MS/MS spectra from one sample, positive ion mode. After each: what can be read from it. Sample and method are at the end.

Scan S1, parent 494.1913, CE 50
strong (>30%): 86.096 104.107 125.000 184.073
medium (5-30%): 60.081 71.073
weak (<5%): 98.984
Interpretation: Fragments with one fitting formula: 104.107 C5H14NO+, 86.096 C5H12N+, 60.081 C3H10N+. Often a marker: 104.107 (choline); isomers are possible. The spectrum may be mixed. RT 56 s.

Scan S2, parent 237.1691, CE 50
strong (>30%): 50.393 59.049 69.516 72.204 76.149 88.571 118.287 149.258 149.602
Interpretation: Composition C11H25O5+; not identified further. A better scan would help confirm this. Much of the strong signal is not assigned to this ion. RT 56 s.

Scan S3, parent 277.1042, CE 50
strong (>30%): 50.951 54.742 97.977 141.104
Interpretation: Composition C10H22KO6+; not identified further. Another ion of the same compound would help confirm this. Much of the strong signal is not assigned to this ion. RT 58 s.

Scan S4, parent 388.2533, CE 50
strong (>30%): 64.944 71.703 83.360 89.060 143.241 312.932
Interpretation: [M+NH4]+ of C16H34O9, probably Octaethylene glycol, OCCOCCOCCOCCOCCOCCOCCOCCO. Much of the strong signal is not assigned to this ion. RT 58 s.

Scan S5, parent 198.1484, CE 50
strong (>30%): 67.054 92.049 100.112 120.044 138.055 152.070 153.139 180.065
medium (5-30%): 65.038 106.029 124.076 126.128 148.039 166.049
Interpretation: Best ion formula, uncertain: C11H20NO2+. A better scan would help confirm this. Much of the strong signal is not assigned to this ion. The spectrum may be mixed. RT 56 s.

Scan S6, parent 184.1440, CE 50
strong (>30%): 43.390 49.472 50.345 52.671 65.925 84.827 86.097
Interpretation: Best ion formula, uncertain: C9H18N3O+. A better scan would help confirm this. Much of the strong signal is not assigned to this ion. The spectrum may be mixed. RT 60 s.

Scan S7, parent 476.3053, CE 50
strong (>30%): 89.059 [C4H9O2+] 133.086 [C6H13O3+]
medium (5-30%): 167.828 465.097
Interpretation: [M+NH4]+ of C20H42O11, probably decaethylene glycol, OCCOCCOCCOCCOCCOCCOCCOCCOCCOCCO. Estimated probability 0.83. RT 57 s.
Candidates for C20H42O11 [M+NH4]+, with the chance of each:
  decaethylene glycol, OCCOCCOCCOCCOCCOCCOCCOCCOCCOCCO, p=0.83
  none of these, p=0.17

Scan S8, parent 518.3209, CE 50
strong (>30%): 86.096 [C5H12N+] 104.107 [C5H14NO+] 148.096 [C6H14NO3+] 184.074
Interpretation: Likely the lipid LPC 16:0 (C24H50NO7P, [M+Na]+). Estimated probability 0.84. RT 58 s.

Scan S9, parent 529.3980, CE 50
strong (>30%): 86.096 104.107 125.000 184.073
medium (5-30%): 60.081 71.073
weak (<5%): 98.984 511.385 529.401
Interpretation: Tentative formulas, best first: C25H58N2O7P+ (score 0.48, explains 96%). Fragments with one fitting formula: 104.107 C5H14NO+, 86.096 C5H12N+, 60.081 C3H10N+. Often a marker: 104.107 (choline); isomers are possible. RT 57 s.

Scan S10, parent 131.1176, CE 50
strong (>30%): 131.118 [C6H15N2O+ precursor]
medium (5-30%): 51.989 57.070 [C4H9+ (C2H6N2O lost)] 58.073 70.065 [C4H8N+ (C2H7NO lost)] 74.096 [C4H12N+ (C2H3NO lost)] 75.100 88.076 [C4H10NO+ (C2H5N lost)] 96.103
Interpretation: C6H15N2O+; most likely C6H14N2O as [M+H]+. No structure assigned. Estimated probability 0.85. The spectrum may be mixed. RT 60 s.

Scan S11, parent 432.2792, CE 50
strong (>30%): 89.060 [C4H9O2+] 133.086 [C6H13O3+]
medium (5-30%): 50.048 53.770 89.247 110.436 200.641 311.485
Interpretation: Best ion formula, uncertain: C18H42NO10+. Estimated probability 0.51. RT 57 s.

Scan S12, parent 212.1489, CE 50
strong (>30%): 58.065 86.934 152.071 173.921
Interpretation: Best ion formula, uncertain: C8H22NO5+. Much of the strong signal is not assigned to this ion. RT 59 s.

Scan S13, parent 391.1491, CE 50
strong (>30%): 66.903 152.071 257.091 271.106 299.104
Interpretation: Composition C19H23N2O7+; not identified further. A better scan would help confirm this. RT 57 s.

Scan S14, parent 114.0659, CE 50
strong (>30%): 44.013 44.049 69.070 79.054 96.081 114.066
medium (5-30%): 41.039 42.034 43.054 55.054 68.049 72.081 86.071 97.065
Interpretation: C4H8N3O+; most likely C4H7N3O as [M+H]+. No structure assigned. The spectrum may be mixed. RT 60 s.

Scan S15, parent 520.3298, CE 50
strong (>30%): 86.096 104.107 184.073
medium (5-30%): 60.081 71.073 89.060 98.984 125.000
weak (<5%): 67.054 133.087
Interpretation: Fragments with one fitting formula: 104.107 C5H14NO+, 89.060 C4H9O2+, 86.096 C5H12N+, 60.081 C3H10N+. Often a marker: 104.107 (choline); isomers are possible. The spectrum may be mixed. RT 57 s.

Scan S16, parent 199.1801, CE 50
strong (>30%): 74.097 [C4H12N+]
medium (5-30%): 95.932 100.076 [C5H10NO+ (C6H13N lost)] 126.747
Interpretation: C11H23N2O+; most likely C11H22N2O as [M+H]+. No structure assigned. Estimated probability 0.84. RT 60 s.
Candidates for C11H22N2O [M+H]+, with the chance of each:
  3-cyclohexyl-1,1-diethylurea, CCN(CC)C(=O)NC1CCCCC1, p=0.37
  none of these, p=0.63

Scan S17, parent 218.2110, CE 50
strong (>30%): 70.065 [C4H8N+] 218.211 [C12H28NO2+ precursor]
medium (5-30%): 67.986
Interpretation: Composition C12H28NO2+; not identified further. A better scan would help confirm this. Estimated probability 0.91. RT 58 s.
Candidates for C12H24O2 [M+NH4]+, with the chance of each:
  Dodecanoic acid, CCCCCCCCCCCC(=O)O, p=0.05
  Ethyl decanoate, CCCCCCCCCC(=O)OCC, p=0.05
  Methyl undecanoate, CCCCCCCCCCC(=O)OC, p=0.04
  none of these, p=0.86

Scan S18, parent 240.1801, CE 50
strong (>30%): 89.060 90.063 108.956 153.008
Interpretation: Best ion formula, uncertain: C10H26NO5+. A better scan would help confirm this. Much of the strong signal is not assigned to this ion. RT 58 s.

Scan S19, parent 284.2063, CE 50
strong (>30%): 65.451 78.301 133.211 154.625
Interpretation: Best ion formula, uncertain: C12H30NO6+. A better scan would help confirm this. Much of the strong signal is not assigned to this ion. RT 60 s.

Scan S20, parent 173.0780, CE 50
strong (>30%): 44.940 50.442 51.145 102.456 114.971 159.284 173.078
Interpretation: Composition C6H14NaO4+; not identified further. Another ion of the same compound would help confirm this. Much of the strong signal is not assigned to this ion. RT 60 s.

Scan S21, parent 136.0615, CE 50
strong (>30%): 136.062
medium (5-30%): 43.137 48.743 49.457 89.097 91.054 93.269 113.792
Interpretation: Composition C5H6N5+; not identified further. A better scan would help confirm this. RT 60 s.

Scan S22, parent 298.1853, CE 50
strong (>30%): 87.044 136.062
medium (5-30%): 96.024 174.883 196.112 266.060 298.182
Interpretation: Best ion formula, uncertain: C12H28NO7+. A better scan would help confirm this. RT 56 s.

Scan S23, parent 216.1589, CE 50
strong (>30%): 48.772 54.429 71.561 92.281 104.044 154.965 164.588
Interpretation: Best ion formula, uncertain: C11H22NO3+. A better scan would help confirm this. Much of the strong signal is not assigned to this ion. RT 56 s.

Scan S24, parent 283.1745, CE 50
strong (>30%): 89.060 [C4H9O2+]
medium (5-30%): 72.255 78.545 78.593 97.130 133.086 [C6H13O3+] 264.423
Interpretation: [M+H]+ of C12H26O7; a weak lead is Hexaethylene glycol, OCCOCCOCCOCCOCCOCCO or something close to it. Estimated probability 0.53. RT 57 s.
Candidates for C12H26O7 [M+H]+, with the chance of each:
  Hexaethylene glycol, OCCOCCOCCOCCOCCOCCO, p=0.49
  none of these, p=0.51

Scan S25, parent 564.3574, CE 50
strong (>30%): 89.060 [C4H9O2+] 133.086 [C6H13O3+]
medium (5-30%): 99.885 104.107 516.630
Interpretation: Best ion formula, uncertain: C24H54NO13+. Likely class: Organooxygen compounds. Estimated probability 0.82. RT 57 s.

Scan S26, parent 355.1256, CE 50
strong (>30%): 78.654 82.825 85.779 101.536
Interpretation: Best ion formula, uncertain: C17H20N2NaO5+. Another ion of the same compound would help confirm this. Much of the strong signal is not assigned to this ion. RT 56 s.

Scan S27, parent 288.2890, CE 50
strong (>30%): 57.070 [C4H9+] 85.028 88.076 106.086 288.289 [C17H38NO2+ precursor]
medium (5-30%): 60.081 70.065 71.086 [C5H11+] 229.142
weak (<5%): 71.081 85.101 [C6H13+] 178.072 270.244
Interpretation: Composition C17H38NO2+; not identified further. Estimated probability 1.00. RT 56 s.

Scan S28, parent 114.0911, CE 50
strong (>30%): 114.091 [C6H12NO+ precursor]
medium (5-30%): 44.049 [C2H6N+ (C4H6O lost)] 69.070 [C5H9+ (CH3NO lost)] 79.054 [C6H7+ (H2O + NH3 lost)]
weak (<5%): 41.038 [C3H5+ (C3H7NO lost)] 42.034 [C2H4N+ (C4H8O lost)] 43.054 [C3H7+ (C3H5NO lost)] 44.013 [CH2NO+ (C5H10 lost)] 55.054 [C4H7+ (C2H5NO lost)] 68.049 [C4H6N+ (C2H6O lost)] 71.085 [C5H11+ (HNCO lost)] 72.081 [C4H10N+ (C2H2O lost)] 96.081 [C6H10N+ (H2O lost)] 97.065 [C6H9O+ (NH3 lost)]
Interpretation: [M+H]+ of C6H11NO, probably Caprolactam, OC1=NCCCCC1. Estimated probability 0.80. RT 57 s.
Candidates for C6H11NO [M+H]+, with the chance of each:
  Caprolactam, OC1=NCCCCC1, p=0.80
  Cyclohexanone oxime, ON=C1CCCCC1, p=0.09
  none of these, p=0.11

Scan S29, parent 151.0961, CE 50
strong (>30%): 45.033 [C2H5O+]
medium (5-30%): 42.034 43.982 64.071 89.060 [C4H9O2+ (C2H6O2 lost)] 95.068 115.998
Interpretation: C6H15O4+; most likely C6H14O4 as [M+H]+. No structure assigned. A better scan would help confirm this. Estimated probability 0.80. RT 59 s.
Candidates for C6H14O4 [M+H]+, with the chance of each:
  Triethylene glycol, OCCOCCOCCO, p=0.35
  none of these, p=0.65

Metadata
Sample origin: Homo sapiens (uninfected)
Mass spectrometer: Thermo Orbitrap Exploris 240
Health: uninfected
Time: 12 h
Material: red blood cells
Treatment: vehicle (DMSO)
Sample: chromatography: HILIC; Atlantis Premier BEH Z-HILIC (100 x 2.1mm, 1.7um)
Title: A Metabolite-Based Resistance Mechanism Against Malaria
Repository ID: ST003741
